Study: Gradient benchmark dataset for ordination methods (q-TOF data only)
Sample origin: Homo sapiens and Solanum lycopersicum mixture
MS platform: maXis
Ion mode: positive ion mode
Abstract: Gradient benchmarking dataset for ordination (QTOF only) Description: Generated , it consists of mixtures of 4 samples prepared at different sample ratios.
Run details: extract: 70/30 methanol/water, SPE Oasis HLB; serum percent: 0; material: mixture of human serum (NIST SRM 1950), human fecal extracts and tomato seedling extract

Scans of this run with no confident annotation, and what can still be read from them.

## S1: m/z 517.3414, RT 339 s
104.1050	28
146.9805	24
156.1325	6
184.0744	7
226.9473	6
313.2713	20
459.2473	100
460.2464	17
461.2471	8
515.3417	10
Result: Best ion formula, uncertain: C29H48NaO6+. What was isolated is the M+2 isotope of that ion.

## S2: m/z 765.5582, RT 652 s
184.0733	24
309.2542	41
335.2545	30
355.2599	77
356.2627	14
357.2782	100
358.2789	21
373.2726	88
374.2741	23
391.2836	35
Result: C48H77O7+; most likely C48H76O7 as [M+H]+. No structure assigned. Estimated probability 0.70.
Candidates, with the chance of each: 0.12 CC(CCC(=O)OC1CCC2(C)C(C1)CC(O)C1C2CCC2(C)C(C(C)CCC(=O)O)CCC12)C1CCC2C3C(=O)CC4CC(O)CCC4(C)C3CCC12C as [M+H]+ | 0.09 CC(CCC(=O)O)C1CCC2C3C(O)CC4CC(OC(=O)CCC(C)C5CCC6C7C(O)CC8CC(O)CCC8(C)C7CC(O)C56C)CCC4(C)C3CCC12C as [M+H-H2O]+ | 0.04 CC(CCC(=O)OC1CCC2(C)C(CCC3C2CC(O)C2(C)C(C(C)CCC(=O)O)CCC32)C1)C1CCC2C3CCC4CC(O)CCC4(C)C3CC(=O)C12C as [M+H]+ | 0.03 CC(CCC(=O)O)C1CCC2C3C(O)CC4CC(OC(=O)CCC(C)C5CCC6C7CCC8CC(O)CCC8(C)C7CC(=O)C56C)CCC4(C)C3CCC12C as [M+H]+ (in silico) | 0.72 other
Fragment ions: 391.2836 = C24H39O4+ | 373.2726 = C24H37O3+ | 357.2782 = C24H37O2+ | 355.2599 = C24H35O2+ | 335.2545 = C21H35O3+ | 309.2542 = C23H33+

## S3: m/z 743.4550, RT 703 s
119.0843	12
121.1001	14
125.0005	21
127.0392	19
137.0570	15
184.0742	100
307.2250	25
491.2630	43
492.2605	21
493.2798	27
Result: Best ion formula, uncertain: C38H68N2O10P+. A better scan would help confirm this. Estimated probability 0.67.
Fragment ions: 137.0570 = C3H9N2O4+ | 127.0392 = C6H7O3+ | 125.0005 = C2H6O4P+ | 121.1001 = C9H13+ | 119.0843 = C9H11+

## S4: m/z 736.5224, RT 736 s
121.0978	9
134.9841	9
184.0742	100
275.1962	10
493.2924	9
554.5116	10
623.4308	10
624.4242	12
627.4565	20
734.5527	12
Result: Tentatively the lipid PC O-34:6 (C42H74NO7P, [M+H]+). A better scan would help confirm this. Estimated probability 0.57.
Fragment ions: 134.9841 = C3H4O4P+

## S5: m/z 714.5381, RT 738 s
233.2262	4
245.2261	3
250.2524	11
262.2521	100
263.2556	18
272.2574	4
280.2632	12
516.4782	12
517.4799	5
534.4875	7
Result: Best ion formula, uncertain: C36H76NO12+. This spectrum alone may not be enough to confirm it. Estimated probability 0.52.
Fragment ions: 534.4875 = C34H64NO3+ | 516.4782 = C34H62NO2+ | 280.2632 = C18H34NO+ | 272.2574 = C16H34NO2+ | 262.2521 = C18H32N+ | 250.2524 = C17H32N+ | 233.2262 = C17H29+

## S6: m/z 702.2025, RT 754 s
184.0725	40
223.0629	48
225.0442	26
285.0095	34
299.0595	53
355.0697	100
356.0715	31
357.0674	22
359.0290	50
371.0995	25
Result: Likely siloxane background ion. Estimated probability 0.95.

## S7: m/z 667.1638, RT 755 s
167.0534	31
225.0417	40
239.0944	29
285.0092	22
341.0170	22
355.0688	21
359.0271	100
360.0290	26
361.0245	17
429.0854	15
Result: Likely siloxane background ion. Estimated probability 0.95.

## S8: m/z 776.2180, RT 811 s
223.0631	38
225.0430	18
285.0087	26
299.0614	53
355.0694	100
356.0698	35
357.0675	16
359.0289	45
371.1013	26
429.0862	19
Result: Likely siloxane background ion. Estimated probability 0.95.

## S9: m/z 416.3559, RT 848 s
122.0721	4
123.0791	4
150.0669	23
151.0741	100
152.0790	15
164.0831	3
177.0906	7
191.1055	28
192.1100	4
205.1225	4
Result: Best ion formula, uncertain: C27H46NO2+. A better scan would help confirm this. Estimated probability 0.60.
Fragment ions: 191.1055 = C12H15O2+ | 177.0906 = C11H13O2+ | 151.0741 = C9H11O2+ | 123.0791 = C8H11O+
